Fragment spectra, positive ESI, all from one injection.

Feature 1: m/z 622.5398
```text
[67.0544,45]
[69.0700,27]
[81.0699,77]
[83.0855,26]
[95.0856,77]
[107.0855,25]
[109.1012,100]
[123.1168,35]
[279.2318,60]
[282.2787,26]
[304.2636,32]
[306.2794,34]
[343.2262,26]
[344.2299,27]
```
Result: Ion formula probably C38H72NO5+. A better scan would help confirm this. Estimated probability 0.73. tR 598 s.
Annotated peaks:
- 306.2794 C20H36NO+
- 304.2636 C20H34NO+
- 282.2787 C18H36NO+
- 279.2318 C18H31O2+
- 123.1168 C9H15+
- 109.1012 C8H13+
- 107.0855 C8H11+
- 95.0856 C7H11+
- 83.0855 C6H11+
- 81.0699 C6H9+
- 69.0700 C5H9+
- 67.0544 C5H7+

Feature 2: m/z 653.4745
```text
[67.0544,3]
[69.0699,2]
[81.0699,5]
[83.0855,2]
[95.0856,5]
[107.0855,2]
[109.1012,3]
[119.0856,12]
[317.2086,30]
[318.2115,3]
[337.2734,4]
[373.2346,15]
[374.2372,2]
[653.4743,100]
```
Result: Likely formula C39H66O6 ([M+Na]+, ion C39H66NaO6+). Estimated probability 0.87. tR 599 s.
Annotated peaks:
- 653.4743 precursor
- 373.2346 C21H34NaO4+
- 337.2734 C21H37O3+
- 317.2086 C18H30NaO3+
- 119.0856 C9H11+
- 109.1012 C8H13+
- 107.0855 C8H11+
- 95.0856 C7H11+
- 83.0855 C6H11+
- 81.0699 C6H9+
- 69.0699 C5H9+
- 67.0544 C5H7+

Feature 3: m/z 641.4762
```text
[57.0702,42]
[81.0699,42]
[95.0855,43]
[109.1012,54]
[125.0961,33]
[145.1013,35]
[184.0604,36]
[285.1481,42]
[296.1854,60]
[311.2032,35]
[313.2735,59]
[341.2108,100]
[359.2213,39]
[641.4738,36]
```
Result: Ion formula probably C40H65O6+. Another ion of the same compound would help confirm this. Estimated probability 0.52. tR 600 s.
Annotated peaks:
- 641.4738 precursor
- 359.2213 C22H31O4+
- 341.2108 C22H29O3+
- 313.2735 C19H37O3+
- 285.1481 C18H21O3+
- 145.1013 C11H13+
- 125.0961 C8H13O+
- 109.1012 C8H13+
- 95.0855 C7H11+
- 81.0699 C6H9+
- 57.0702 C4H9+

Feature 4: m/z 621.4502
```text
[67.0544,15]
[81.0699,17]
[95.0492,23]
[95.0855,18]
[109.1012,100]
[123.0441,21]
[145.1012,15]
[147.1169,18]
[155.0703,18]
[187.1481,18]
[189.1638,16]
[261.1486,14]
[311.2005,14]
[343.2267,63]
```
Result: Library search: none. Tentative formulas, best first: C40H61O5+ 0.30. By mass alone: 155.0703 C8H11O3+, 147.1169 C11H15+, 145.1012 C11H13+, 123.0441 C7H7O2+, 109.1012 C8H13+, 95.0855 C7H11+, 95.0492 C6H7O+, 81.0699 C6H9+, 67.0544 C5H7+. tR 600 s.

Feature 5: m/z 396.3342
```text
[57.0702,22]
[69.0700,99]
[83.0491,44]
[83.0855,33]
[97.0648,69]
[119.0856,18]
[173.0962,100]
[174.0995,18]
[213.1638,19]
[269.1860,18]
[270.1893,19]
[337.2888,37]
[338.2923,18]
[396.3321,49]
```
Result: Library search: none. No formula scored well. By mass alone: 119.0856 C9H11+, 97.0648 C6H9O+, 83.0855 C6H11+, 83.0491 C5H7O+, 69.0700 C5H9+, 57.0702 C4H9+. tR 600 s.

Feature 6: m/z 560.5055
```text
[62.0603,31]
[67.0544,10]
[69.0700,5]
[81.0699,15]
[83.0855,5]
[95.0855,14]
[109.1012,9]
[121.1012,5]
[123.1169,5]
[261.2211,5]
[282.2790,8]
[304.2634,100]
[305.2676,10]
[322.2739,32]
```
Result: Ion formula probably C36H66NO3+. A better scan would help confirm this. Estimated probability 0.71. tR 601 s.
Annotated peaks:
- 322.2739 C20H36NO2+
- 304.2634 C20H34NO+
- 282.2790 C18H36NO+
- 261.2211 C18H29O+
- 123.1169 C9H15+
- 109.1012 C8H13+
- 95.0855 C7H11+
- 83.0855 C6H11+
- 81.0699 C6H9+
- 69.0700 C5H9+
- 67.0544 C5H7+
- 62.0603 C2H8NO+

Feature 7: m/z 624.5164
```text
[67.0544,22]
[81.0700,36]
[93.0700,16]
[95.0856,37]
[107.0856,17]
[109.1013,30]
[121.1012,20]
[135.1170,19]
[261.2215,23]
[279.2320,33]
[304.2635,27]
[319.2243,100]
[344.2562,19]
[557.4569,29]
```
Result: Ion formula C37H70NO6+; adduct and structure open. Estimated probability 0.92. tR 601 s.
Annotated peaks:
- 557.4569 C36H61O4+
- 304.2635 C20H34NO+
- 279.2320 C18H31O2+
- 261.2215 C18H29O+
- 135.1170 C10H15+
- 109.1013 C8H13+
- 107.0856 C8H11+
- 95.0856 C7H11+
- 93.0700 C7H9+
- 81.0700 C6H9+
- 67.0544 C5H7+

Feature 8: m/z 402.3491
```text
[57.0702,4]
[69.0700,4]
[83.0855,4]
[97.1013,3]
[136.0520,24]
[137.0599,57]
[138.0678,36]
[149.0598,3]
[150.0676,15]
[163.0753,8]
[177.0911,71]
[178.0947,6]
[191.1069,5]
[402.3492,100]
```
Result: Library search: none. No formula scored well. By mass alone: 137.0599 C8H9O2+, 83.0855 C6H11+, 69.0700 C5H9+, 57.0702 C4H9+. tR 602 s.

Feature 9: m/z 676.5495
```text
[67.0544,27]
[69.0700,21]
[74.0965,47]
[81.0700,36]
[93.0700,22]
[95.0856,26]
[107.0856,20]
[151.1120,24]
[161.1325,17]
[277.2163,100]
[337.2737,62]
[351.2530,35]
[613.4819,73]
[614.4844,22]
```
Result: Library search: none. Tentative formulas, best first: C41H74NO6+ 0.46. By mass alone: 161.1325 C12H17+, 151.1120 C10H15O+, 107.0856 C8H11+, 95.0856 C7H11+, 93.0700 C7H9+, 81.0700 C6H9+, 74.0965 C4H12N+, 69.0700 C5H9+, 67.0544 C5H7+. tR 602 s.

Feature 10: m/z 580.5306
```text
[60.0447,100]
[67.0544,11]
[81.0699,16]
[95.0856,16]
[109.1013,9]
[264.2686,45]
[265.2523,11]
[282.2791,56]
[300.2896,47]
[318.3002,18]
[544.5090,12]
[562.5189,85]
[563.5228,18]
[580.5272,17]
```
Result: A weak lead: Cer 36:2;O3, C36H69NO4, [M+H]+. Estimated probability 0.51. tR 603 s.
Annotated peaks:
- 580.5272 precursor
- 562.5189 C36H68NO3+
- 544.5090 C36H66NO2+
- 318.3002 C18H40NO3+
- 300.2896 C18H38NO2+
- 282.2791 C18H36NO+
- 265.2523 C18H33O+
- 264.2686 C18H34N+
- 109.1013 C8H13+
- 95.0856 C7H11+
- 81.0699 C6H9+
- 67.0544 C5H7+
- 60.0447 C2H6NO+

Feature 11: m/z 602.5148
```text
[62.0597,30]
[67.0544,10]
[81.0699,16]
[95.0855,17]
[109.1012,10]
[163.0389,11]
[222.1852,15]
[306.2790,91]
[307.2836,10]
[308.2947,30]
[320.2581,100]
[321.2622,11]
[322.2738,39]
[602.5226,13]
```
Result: Ion formula probably C38H68NO4+. A better scan would help confirm this. Estimated probability 0.71. tR 607 s.
Annotated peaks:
- 322.2738 C20H36NO2+
- 320.2581 C20H34NO2+
- 308.2947 C20H38NO+
- 306.2790 C20H36NO+
- 222.1852 C14H24NO+
- 163.0389 C9H7O3+
- 109.1012 C8H13+
- 95.0855 C7H11+
- 81.0699 C6H9+
- 67.0544 C5H7+
- 62.0597 C2H8NO+

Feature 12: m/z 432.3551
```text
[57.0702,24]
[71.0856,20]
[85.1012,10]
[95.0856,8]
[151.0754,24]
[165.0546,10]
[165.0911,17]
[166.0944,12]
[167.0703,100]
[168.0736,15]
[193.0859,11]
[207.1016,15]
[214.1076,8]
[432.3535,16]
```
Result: Ion formula probably C28H47O3+. The selected precursor is its M+1 isotope peak. Estimated probability 0.61. tR 607 s.

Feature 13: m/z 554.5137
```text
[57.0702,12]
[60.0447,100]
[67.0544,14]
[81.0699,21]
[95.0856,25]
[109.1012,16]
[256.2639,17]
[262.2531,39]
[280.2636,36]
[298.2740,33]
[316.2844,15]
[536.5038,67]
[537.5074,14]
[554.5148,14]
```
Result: Likely formula C34H67NO4 ([M+H]+, ion C34H68NO4+). Estimated probability 0.93. tR 608 s.
Annotated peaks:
- 554.5148 precursor
- 536.5038 C34H66NO3+
- 316.2844 C18H38NO3+
- 298.2740 C18H36NO2+
- 280.2636 C18H34NO+
- 262.2531 C18H32N+
- 256.2639 C16H34NO+
- 109.1012 C8H13+
- 95.0856 C7H11+
- 81.0699 C6H9+
- 67.0544 C5H7+
- 60.0447 C2H6NO+
- 57.0702 C4H9+

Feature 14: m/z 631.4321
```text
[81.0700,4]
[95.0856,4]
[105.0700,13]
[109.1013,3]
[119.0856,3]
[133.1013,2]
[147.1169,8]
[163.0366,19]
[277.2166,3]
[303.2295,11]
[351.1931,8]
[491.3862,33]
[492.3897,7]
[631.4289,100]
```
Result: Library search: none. No formula scored well. By mass alone: 147.1169 C11H15+, 133.1013 C10H13+, 119.0856 C9H11+, 109.1013 C8H13+, 105.0700 C8H9+, 95.0856 C7H11+, 81.0700 C6H9+. tR 608 s.

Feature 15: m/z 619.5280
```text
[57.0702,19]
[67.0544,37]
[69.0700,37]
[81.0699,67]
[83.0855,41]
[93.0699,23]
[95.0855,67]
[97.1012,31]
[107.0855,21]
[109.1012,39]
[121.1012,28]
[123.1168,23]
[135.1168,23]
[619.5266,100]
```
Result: Likely formula C39H70O5 ([M+H]+, ion C39H71O5+). Estimated probability 0.81. tR 609 s.
Annotated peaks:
- 619.5266 precursor
- 135.1168 C10H15+
- 123.1168 C9H15+
- 109.1012 C8H13+
- 107.0855 C8H11+
- 97.1012 C7H13+
- 95.0855 C7H11+
- 93.0699 C7H9+
- 83.0855 C6H11+
- 81.0699 C6H9+
- 69.0700 C5H9+
- 67.0544 C5H7+
- 57.0702 C4H9+

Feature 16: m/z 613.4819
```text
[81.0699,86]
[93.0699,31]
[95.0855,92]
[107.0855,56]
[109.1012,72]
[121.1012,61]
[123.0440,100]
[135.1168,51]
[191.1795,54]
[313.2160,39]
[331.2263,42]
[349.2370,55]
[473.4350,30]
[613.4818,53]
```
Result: Ion formula probably C39H65O5+. tR 609 s.
Annotated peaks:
- 613.4818 precursor
- 473.4350 C32H57O2+
- 349.2370 C21H33O4+
- 331.2263 C21H31O3+
- 313.2160 C21H29O2+
- 191.1795 C14H23+
- 135.1168 C10H15+
- 123.0440 C7H7O2+
- 109.1012 C8H13+
- 107.0855 C8H11+
- 95.0855 C7H11+
- 93.0699 C7H9+
- 81.0699 C6H9+

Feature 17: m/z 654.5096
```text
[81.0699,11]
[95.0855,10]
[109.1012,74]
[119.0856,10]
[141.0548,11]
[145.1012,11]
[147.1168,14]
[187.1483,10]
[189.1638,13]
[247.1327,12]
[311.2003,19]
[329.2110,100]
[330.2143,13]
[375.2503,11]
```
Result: Likely formula C41H64O5 ([M+NH4]+, ion C41H68NO5+). Estimated probability 0.81. tR 609 s.
Annotated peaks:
- 329.2110 C21H29O3+
- 311.2003 C21H27O2+
- 247.1327 C15H19O3+
- 189.1638 C14H21+
- 187.1483 C14H19+
- 147.1168 C11H15+
- 145.1012 C11H13+
- 141.0548 C7H9O3+
- 119.0856 C9H11+
- 109.1012 C8H13+
- 95.0855 C7H11+
- 81.0699 C6H9+

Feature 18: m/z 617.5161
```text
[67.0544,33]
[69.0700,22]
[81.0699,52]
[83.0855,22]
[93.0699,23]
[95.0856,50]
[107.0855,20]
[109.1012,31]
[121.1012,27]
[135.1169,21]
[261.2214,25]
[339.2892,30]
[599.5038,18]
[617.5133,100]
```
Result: Ion formula probably C39H69O5+. tR 609 s.
Annotated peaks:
- 617.5133 precursor
- 599.5038 C39H67O4+
- 339.2892 C21H39O3+
- 261.2214 C18H29O+
- 135.1169 C10H15+
- 109.1012 C8H13+
- 107.0855 C8H11+
- 95.0856 C7H11+
- 93.0699 C7H9+
- 83.0855 C6H11+
- 81.0699 C6H9+
- 69.0700 C5H9+
- 67.0544 C5H7+

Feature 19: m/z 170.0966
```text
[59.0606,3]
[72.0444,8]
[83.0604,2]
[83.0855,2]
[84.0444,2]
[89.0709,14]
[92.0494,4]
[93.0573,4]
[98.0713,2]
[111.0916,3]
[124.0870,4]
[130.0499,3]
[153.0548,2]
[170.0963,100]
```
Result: Ion formula probably C12H12N+. A better scan would help confirm this. tR 610 s.

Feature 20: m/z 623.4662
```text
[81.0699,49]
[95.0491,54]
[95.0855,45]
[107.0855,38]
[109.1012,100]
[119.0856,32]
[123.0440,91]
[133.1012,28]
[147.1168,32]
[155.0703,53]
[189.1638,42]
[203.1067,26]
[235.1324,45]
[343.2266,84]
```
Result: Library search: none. Tentative formulas, best first: C40H63O5+ 0.71. If right, neutral C40H62O5, [M+H]+. If C40H63O5+: assigned ions: 343.2266 C22H31O3+, 235.1324 C14H19O3+, 203.1067 C13H15O2+, 189.1638 C14H21+, 155.0703 C8H11O3+, 147.1168 C11H15+, 133.1012 C10H13+, 123.0440 C7H7O2+, 119.0856 C9H11+, 109.1012 C8H13+, 107.0855 C8H11+, 95.0855 C7H11+, 95.0491 C6H7O+, 81.0699 C6H9+. tR 610 s.

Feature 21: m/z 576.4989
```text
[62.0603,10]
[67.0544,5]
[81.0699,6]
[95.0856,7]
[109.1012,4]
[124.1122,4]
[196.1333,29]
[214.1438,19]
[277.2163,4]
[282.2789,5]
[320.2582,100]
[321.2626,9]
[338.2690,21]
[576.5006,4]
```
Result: Ion formula probably C36H66NO4+. The call may need more than this one scan. Estimated probability 0.69. tR 611 s.
Annotated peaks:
- 576.5006 precursor
- 338.2690 C20H36NO3+
- 320.2582 C20H34NO2+
- 282.2789 C18H36NO+
- 277.2163 C18H29O2+
- 214.1438 C11H20NO3+
- 196.1333 C11H18NO2+
- 109.1012 C8H13+
- 95.0856 C7H11+
- 81.0699 C6H9+
- 67.0544 C5H7+
- 62.0603 C2H8NO+

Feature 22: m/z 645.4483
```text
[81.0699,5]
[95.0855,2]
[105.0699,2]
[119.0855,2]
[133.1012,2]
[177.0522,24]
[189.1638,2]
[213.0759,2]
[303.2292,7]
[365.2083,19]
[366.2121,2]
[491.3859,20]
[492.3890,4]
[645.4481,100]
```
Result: Ion formula probably C37H66KO6+. Another ion of the same compound would help confirm this. Estimated probability 0.79. tR 611 s.
Annotated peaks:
- 645.4481 precursor
- 491.3859 C29H56KO3+
- 365.2083 C19H34KO4+
- 213.0759 C10H13O5+
- 189.1638 C14H21+
- 133.1012 C10H13+
- 119.0855 C9H11+
- 105.0699 C8H9+
- 95.0855 C7H11+
- 81.0699 C6H9+

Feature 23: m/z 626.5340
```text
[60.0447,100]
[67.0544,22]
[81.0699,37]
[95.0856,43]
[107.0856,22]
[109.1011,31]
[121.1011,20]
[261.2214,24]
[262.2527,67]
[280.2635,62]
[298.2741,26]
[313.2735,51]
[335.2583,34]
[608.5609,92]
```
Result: Ion formula probably C37H72NO6+. A better scan would help confirm this. Estimated probability 0.89. tR 612 s.
Annotated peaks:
- 335.2583 C21H35O3+
- 313.2735 C19H37O3+
- 298.2741 C18H36NO2+
- 280.2635 C18H34NO+
- 262.2527 C18H32N+
- 261.2214 C18H29O+
- 109.1011 C8H13+
- 107.0856 C8H11+
- 95.0856 C7H11+
- 81.0699 C6H9+
- 67.0544 C5H7+

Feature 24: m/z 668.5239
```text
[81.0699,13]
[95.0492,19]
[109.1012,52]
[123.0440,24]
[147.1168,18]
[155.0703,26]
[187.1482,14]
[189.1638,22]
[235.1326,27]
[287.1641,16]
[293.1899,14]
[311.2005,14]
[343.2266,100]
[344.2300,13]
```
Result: Ion formula probably C42H70NO5+. Estimated probability 0.59. tR 612 s.
Annotated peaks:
- 343.2266 C22H31O3+
- 311.2005 C21H27O2+
- 293.1899 C21H25O+
- 287.1641 C18H23O3+
- 235.1326 C14H19O3+
- 189.1638 C14H21+
- 187.1482 C14H19+
- 155.0703 C8H11O3+
- 147.1168 C11H15+
- 123.0440 C7H7O2+
- 109.1012 C8H13+
- 95.0492 C6H7O+
- 81.0699 C6H9+

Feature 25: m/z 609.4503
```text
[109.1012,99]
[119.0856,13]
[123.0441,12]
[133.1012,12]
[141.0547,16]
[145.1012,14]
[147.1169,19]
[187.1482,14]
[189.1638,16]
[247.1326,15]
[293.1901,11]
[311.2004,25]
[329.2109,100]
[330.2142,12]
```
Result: Likely formula C39H60O5 ([M+H]+, ion C39H61O5+). A better scan would help confirm this. Estimated probability 0.73. tR 613 s.
Annotated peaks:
- 329.2109 C21H29O3+
- 311.2004 C21H27O2+
- 293.1901 C21H25O+
- 247.1326 C15H19O3+
- 189.1638 C14H21+
- 187.1482 C14H19+
- 147.1169 C11H15+
- 145.1012 C11H13+
- 141.0547 C7H9O3+
- 133.1012 C10H13+
- 123.0441 C7H7O2+
- 119.0856 C9H11+
- 109.1012 C8H13+

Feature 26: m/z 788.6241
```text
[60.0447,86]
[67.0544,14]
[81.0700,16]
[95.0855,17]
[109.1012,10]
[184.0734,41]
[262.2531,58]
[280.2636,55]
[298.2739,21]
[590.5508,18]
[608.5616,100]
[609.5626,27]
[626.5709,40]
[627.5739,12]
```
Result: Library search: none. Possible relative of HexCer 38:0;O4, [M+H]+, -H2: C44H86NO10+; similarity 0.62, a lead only. No formula scored well. Losses from the precursor: C6H10O5 to 626.5709, C6H12O6 to 608.5616. By mass alone: 109.1012 C8H13+, 95.0855 C7H11+, 81.0700 C6H9+, 67.0544 C5H7+, 60.0447 C2H6NO+. tR 613 s.

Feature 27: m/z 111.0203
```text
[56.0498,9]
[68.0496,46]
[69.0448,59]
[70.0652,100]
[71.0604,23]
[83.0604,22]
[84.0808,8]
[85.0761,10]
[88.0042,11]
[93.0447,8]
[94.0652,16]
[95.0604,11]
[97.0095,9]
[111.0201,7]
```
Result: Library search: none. No formula scored well. tR 614 s.

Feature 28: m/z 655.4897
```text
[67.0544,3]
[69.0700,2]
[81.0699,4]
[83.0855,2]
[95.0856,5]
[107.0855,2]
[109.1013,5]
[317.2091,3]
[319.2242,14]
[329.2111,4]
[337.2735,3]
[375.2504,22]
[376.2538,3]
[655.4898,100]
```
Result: Ion formula probably C39H68NaO6+. tR 614 s.
Annotated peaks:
- 655.4898 precursor
- 375.2504 C21H36NaO4+
- 337.2735 C21H37O3+
- 329.2111 C21H29O3+
- 319.2242 C18H32NaO3+
- 317.2091 C18H30NaO3+
- 109.1013 C8H13+
- 107.0855 C8H11+
- 95.0856 C7H11+
- 83.0855 C6H11+
- 81.0699 C6H9+
- 69.0700 C5H9+
- 67.0544 C5H7+

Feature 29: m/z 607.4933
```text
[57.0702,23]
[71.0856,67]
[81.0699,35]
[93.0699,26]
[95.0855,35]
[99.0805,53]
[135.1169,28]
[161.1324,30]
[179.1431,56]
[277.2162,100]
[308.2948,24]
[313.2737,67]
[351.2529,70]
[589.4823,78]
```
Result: Ion formula probably C37H67O6+. tR 615 s.
Annotated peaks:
- 589.4823 C37H65O5+
- 351.2529 C21H35O4+
- 313.2737 C19H37O3+
- 277.2162 C18H29O2+
- 179.1431 C12H19O+
- 161.1324 C12H17+
- 135.1169 C10H15+
- 99.0805 C6H11O+
- 95.0855 C7H11+
- 93.0699 C7H9+
- 81.0699 C6H9+
- 71.0856 C5H11+
- 57.0702 C4H9+

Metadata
Species: Alternaria
Mass spectrometer: Q Exactive
Extract: ethyl acetate
Material: fungal culture extract
Method: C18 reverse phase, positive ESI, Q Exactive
Time: 3 weeks
Data set: Chemical and Genetic Fungal Diversity
Accession: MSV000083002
